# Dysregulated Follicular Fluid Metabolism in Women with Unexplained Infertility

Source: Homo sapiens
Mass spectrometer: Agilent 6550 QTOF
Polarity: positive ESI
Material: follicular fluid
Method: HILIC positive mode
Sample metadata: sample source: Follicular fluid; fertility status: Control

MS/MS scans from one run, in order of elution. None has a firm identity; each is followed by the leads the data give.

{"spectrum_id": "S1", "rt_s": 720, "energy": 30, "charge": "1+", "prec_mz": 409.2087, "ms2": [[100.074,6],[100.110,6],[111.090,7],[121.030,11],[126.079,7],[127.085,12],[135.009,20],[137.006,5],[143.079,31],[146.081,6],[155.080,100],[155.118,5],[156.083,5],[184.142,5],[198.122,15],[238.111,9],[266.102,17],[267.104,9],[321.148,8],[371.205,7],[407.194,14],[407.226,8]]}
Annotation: By mass alone: 155.080 C7H11N2O2+, 127.085 C6H11N2O+. No confident formula. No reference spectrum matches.

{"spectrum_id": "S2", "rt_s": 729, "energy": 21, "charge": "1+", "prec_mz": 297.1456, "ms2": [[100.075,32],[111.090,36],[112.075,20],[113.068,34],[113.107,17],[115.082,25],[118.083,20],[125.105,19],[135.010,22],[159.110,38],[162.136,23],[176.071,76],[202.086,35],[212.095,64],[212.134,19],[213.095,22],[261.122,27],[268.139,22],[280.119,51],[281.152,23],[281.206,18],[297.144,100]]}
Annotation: Losses from the precursor: NH3 to 280.119. By mass alone: 113.107 C6H13N2+, 112.075 C6H10NO+, 100.075 C5H10NO+. No confident formula. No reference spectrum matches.

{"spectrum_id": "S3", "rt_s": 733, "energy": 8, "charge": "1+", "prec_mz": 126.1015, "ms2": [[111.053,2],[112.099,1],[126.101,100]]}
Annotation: Best ion formula, uncertain: C6H12N3+. A better scan would help confirm this.

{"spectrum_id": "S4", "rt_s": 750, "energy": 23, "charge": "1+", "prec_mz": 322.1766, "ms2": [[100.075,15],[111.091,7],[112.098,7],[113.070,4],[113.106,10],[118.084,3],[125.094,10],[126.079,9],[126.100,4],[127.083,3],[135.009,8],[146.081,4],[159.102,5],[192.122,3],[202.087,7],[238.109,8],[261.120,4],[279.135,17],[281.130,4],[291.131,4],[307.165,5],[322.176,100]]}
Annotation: By mass alone: 113.070 C5H9N2O+, 111.091 C6H11N2+, 100.075 C5H10NO+. No confident formula. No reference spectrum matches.

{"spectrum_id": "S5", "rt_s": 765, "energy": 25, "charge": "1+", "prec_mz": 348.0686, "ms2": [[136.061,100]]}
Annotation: [M+H]+ of C10H14N5O7P; probably adenosine 5'-monophosphate, Nc1ncnc2c1ncn2C1OC(COP(=O)(O)O)C(O)C1O or a near isomer. (p = 0.84).
Peak assignments: 136.061 = C5H6N5+
Candidates for C10H14N5O7P [M+H]+, with the chance of each: adenosine 5'-monophosphate, Nc1ncnc2c1ncn2C1OC(COP(=O)(O)O)C(O)C1O: 0.29 | 3'-AMP, Nc1ncnc2c1ncn2C1OC(CO)C(OP(=O)(O)O)C1O: 0.05 | 2'-Adenylic acid, Nc1ncnc2c1ncn2C1OC(CO)C(O)C1OP(=O)(O)O: 0.04 | none of these: 0.62

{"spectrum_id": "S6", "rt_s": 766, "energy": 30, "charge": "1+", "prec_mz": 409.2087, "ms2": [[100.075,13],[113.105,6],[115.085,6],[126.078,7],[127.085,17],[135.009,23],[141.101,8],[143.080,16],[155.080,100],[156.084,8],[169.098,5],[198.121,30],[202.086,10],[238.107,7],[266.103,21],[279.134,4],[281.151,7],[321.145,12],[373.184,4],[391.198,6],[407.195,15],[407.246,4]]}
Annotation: By mass alone: 155.080 C7H11N2O2+, 141.101 C7H13N2O+, 100.075 C5H10NO+. No confident formula. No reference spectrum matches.

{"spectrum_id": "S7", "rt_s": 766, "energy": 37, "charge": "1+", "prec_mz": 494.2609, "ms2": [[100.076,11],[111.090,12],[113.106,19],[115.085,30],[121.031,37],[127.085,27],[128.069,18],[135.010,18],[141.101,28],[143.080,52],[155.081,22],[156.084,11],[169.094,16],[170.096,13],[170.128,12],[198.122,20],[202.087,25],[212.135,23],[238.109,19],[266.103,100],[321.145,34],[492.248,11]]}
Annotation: By mass alone: 170.128 C8H16N3O+, 155.081 C7H11N2O2+, 115.085 C5H11N2O+, 113.106 C6H13N2+. No confident formula. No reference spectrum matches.

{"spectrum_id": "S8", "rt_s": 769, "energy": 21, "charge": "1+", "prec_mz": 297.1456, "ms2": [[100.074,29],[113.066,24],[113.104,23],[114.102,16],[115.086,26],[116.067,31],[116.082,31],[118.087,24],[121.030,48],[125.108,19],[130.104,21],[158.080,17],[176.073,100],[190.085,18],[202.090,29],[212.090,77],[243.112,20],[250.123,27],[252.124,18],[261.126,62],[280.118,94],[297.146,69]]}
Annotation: Losses from the precursor: NH3 to 280.118, CH3NO to 252.124. By mass alone: 115.086 C5H11N2O+, 114.102 C5H12N3+. Ranked ion formulas (unconfirmed): C11H25N2O5S+ (20% of fragment height). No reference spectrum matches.

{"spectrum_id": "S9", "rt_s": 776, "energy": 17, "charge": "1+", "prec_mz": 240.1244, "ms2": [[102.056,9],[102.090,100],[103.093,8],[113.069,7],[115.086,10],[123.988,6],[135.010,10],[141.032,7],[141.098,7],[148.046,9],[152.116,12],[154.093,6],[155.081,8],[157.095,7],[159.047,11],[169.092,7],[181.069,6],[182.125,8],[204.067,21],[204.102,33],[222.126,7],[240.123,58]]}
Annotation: Losses from the precursor: 2 H2O to 204.102. By mass alone: 102.090 C5H12NO+. No confident formula. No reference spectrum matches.

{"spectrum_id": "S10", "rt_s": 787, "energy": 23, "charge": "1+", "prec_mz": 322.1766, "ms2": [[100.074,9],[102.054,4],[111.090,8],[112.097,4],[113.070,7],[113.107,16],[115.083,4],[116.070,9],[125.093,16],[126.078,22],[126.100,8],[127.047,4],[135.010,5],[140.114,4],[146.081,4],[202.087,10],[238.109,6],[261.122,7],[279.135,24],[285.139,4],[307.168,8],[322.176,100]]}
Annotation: By mass alone: 116.070 C5H10NO2+, 113.107 C6H13N2+, 113.070 C5H9N2O+, 102.054 C4H8NO2+. No confident formula. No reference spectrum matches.

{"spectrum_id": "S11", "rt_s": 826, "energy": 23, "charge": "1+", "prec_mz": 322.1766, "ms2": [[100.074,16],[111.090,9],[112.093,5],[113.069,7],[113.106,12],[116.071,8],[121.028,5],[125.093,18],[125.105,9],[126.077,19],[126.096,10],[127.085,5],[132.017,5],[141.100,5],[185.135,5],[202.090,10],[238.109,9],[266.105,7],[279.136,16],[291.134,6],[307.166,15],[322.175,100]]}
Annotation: Losses from the precursor: CH5N to 291.134. By mass alone: 113.106 C6H13N2+. No confident formula. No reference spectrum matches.

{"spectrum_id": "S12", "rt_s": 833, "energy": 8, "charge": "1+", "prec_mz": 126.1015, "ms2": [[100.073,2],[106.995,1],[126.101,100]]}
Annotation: Best ion formula, uncertain: C6H12N3+. A better scan would help confirm this.

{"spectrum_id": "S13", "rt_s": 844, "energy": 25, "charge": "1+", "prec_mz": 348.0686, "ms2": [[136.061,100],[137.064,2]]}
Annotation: [M+H]+ of C10H14N5O7P; probably adenosine 5'-monophosphate, Nc1ncnc2c1ncn2C1OC(COP(=O)(O)O)C(O)C1O or a near isomer. (p = 0.84).
Peak assignments: 136.061 = C5H6N5+
Candidates for C10H14N5O7P [M+H]+, with the chance of each: adenosine 5'-monophosphate, Nc1ncnc2c1ncn2C1OC(COP(=O)(O)O)C(O)C1O: 0.29 | 3'-AMP, Nc1ncnc2c1ncn2C1OC(CO)C(OP(=O)(O)O)C1O: 0.05 | 2'-Adenylic acid, Nc1ncnc2c1ncn2C1OC(CO)C(O)C1OP(=O)(O)O: 0.04 | none of these: 0.62

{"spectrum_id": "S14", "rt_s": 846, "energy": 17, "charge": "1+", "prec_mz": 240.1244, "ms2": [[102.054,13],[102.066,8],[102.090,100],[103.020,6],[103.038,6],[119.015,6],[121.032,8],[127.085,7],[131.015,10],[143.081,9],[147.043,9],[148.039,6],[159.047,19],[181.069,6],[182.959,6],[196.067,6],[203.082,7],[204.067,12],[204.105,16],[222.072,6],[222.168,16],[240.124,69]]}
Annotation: By mass alone: 102.090 C5H12NO+. No confident formula. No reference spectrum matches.

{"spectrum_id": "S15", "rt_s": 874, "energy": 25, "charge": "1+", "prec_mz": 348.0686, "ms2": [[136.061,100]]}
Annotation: [M+H]+ of C10H14N5O7P; probably adenosine 5'-monophosphate, Nc1ncnc2c1ncn2C1OC(COP(=O)(O)O)C(O)C1O or a near isomer. (p = 0.84).
Peak assignments: 136.061 = C5H6N5+
Candidates for C10H14N5O7P [M+H]+, with the chance of each: adenosine 5'-monophosphate, Nc1ncnc2c1ncn2C1OC(COP(=O)(O)O)C(O)C1O: 0.29 | 3'-AMP, Nc1ncnc2c1ncn2C1OC(CO)C(OP(=O)(O)O)C1O: 0.05 | 2'-Adenylic acid, Nc1ncnc2c1ncn2C1OC(CO)C(O)C1OP(=O)(O)O: 0.04 | none of these: 0.62
